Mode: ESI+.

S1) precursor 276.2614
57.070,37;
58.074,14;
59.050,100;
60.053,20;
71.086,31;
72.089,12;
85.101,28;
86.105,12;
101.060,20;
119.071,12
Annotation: Ion C16H35O3+, likely [M+H]+ of C16H34O3; structure open. The selected precursor is its M+1 isotope peak. Observed at 4.7 min. CE 35.

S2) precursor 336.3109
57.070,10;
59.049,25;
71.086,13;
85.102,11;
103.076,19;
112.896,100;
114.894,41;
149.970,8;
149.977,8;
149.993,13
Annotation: Best ion formula, uncertain: C18H42NO4+. Some main peaks are unassigned, so the spectrum may be mixed. The spectrum may be mixed. Observed at 4.7 min. CE 35.

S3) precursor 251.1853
57.034,18 = C3H5O+;
59.050,100 = C3H7O+;
65.061,5;
82.985,6;
104.052,5;
117.092,8 = C6H13O2+;
126.944,5;
157.989,6;
163.134,5 = C8H19O3+ (C4H8O2 lost);
167.204,6
Annotation: [M+H]+ of C12H26O5; a weak lead is Tetrapropylene glycol, CC(O)COC(C)COC(C)COC(C)CO or something close to it. Likely class: Organooxygen compounds. Observed at 4.7 min. CE 35.
Possible structures for C12H26O5 [M+H]+ (probability): Tetrapropylene glycol, CC(O)COC(C)COC(C)COC(C)CO: 0.37; CC(O)COCC(C)OC(C)COCC(C)O: 0.07; 1-[2-[2-(2-hydroxypropoxy)propoxy]propoxy]propan-2-ol, CC(O)COCC(C)OCC(C)OCC(C)O: 0.06; 3-[3-[3-(3-hydroxypropoxy)propoxy]propoxy]propan-1-ol, OCCCOCCCOCCCOCCCO: 0.04; not listed: 0.46

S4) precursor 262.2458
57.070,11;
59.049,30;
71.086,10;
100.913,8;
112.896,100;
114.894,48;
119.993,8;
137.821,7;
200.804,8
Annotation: Ion formula C15H33O3+; adduct and structure open. The selected precursor is its M+1 isotope peak. Observed at 4.8 min. CE 35.

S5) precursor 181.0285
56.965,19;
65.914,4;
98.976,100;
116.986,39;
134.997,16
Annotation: Reads as inorganic or metal-containing ion. Observed at 4.7 min. CE 35.

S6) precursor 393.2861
57.070,4;
112.896,11;
302.187,5;
376.261,100 = C21H34N3O3+ (NH3 lost)
Annotation: [M+NH4]+ of C21H33N3O3; a weak lead is CC(C)(C)C(=O)Nc1cc(NC(=O)C(C)(C)C)cc(NC(=O)C(C)(C)C)c1 or something close to it. Likely class: Benzene and substituted derivatives. Observed at 4.7 min. CE 35.
Possible structures for C21H33N3O3 [M+NH4]+ (probability): CC(C)(C)C(=O)Nc1cc(NC(=O)C(C)(C)C)cc(NC(=O)C(C)(C)C)c1: 0.36; not listed: 0.64

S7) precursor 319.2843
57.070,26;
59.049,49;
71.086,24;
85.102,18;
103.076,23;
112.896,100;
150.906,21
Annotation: Unknown. Observed at 4.8 min. CE 35.

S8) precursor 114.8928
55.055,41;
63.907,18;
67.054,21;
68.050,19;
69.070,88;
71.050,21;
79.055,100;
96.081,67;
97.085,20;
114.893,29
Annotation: Not annotated. Observed at 4.7 min. CE 35.

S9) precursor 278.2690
57.070,37 = C4H9+;
59.050,100 = C3H7O+;
71.086,30 = C5H11+;
83.002,4;
85.102,26 = C6H13+;
103.076,74 = C5H11O2+;
121.086,12 = C5H13O3+;
149.024,5;
201.047,5;
219.058,8
Annotation: [M+NH4]+ of C15H32O3; a weak lead is 1-[2-(2-methoxyethoxy)ethoxy]decane, CCCCCCCCCCOCCOCCOC or something close to it. Likely class: Organooxygen compounds. Observed at 4.7 min. CE 35.
Possible structures for C15H32O3 [M+NH4]+ (probability): 1-[2-(2-methoxyethoxy)ethoxy]decane, CCCCCCCCCCOCCOCCOC: 0.52; 2-(1-decoxypropan-2-yloxy)ethanol, CCCCCCCCCCOCC(C)OCCO: 0.04; not listed: 0.44

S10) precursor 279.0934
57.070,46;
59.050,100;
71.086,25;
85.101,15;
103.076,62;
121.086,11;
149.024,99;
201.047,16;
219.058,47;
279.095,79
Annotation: Best ion formula, uncertain: C18H16OP+. The spectrum may be mixed. Observed at 4.8 min. CE 35.

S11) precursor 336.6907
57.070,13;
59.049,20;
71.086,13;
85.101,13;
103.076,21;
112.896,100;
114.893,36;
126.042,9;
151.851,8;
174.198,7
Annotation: Reads as inorganic or metal-containing ion. The spectrum may be mixed. Observed at 4.8 min. CE 35.

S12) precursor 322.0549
57.070,9 = C4H9+;
89.060,51 = C4H9O2+;
112.896,25;
114.893,25;
147.192,8;
190.013,41;
191.865,9;
275.936,9;
322.057,100 = C10H13KN5O5+ (precursor)
Annotation: Ion C10H13KN5O5+, likely [M+K]+ of C10H13N5O5; structure open. Another ion of the same compound would help confirm this. Observed at 4.8 min. CE 35.

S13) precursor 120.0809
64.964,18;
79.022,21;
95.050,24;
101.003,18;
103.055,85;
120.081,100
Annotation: Neutral losses: NH3 to 103.055. Observed at 4.8 min. CE 35.

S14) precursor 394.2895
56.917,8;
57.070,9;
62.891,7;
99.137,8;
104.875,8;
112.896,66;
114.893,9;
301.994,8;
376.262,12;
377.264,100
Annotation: Best ion formula, uncertain: C21H37N4O3+. The selected precursor is its M+1 isotope peak. Observed at 4.8 min. CE 35.

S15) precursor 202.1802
61.936,11;
62.060,41 = C2H8NO+;
65.093,10;
85.065,14 = C5H9O+;
95.975,11;
102.092,95 = C5H12NO+;
166.834,10;
202.181,100 = C11H24NO2+ (precursor)
Annotation: Likely 4-Hydroxy-1-(2-hydroxyethyl)-2,2,6,6-tetramethylpiperidine, CC1(C)CC(O)CC(C)(C)N1CCO (C11H23NO2, [M+H]+). Likely class: Piperidines. Observed at 4.8 min. CE 35.
Possible structures for C11H23NO2 [M+H]+ (probability): 4-Hydroxy-1-(2-hydroxyethyl)-2,2,6,6-tetramethylpiperidine, CC1(C)CC(O)CC(C)(C)N1CCO: 0.76; 1-(2-hydroxyethyl)-2,2,5,6-tetramethylpiperidin-4-ol, CC1C(O)CC(C)(C)N(CCO)C1C: 0.04; 1-(2-hydroxyethyl)-2,2,5,5-tetramethylpiperidin-4-ol, CC1(C)CN(CCO)C(C)(C)CC1O: 0.04; not listed: 0.16

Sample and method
Source: Vibrio cholerae
Mass spectrometer: Thermo Fusion Orbitrap
This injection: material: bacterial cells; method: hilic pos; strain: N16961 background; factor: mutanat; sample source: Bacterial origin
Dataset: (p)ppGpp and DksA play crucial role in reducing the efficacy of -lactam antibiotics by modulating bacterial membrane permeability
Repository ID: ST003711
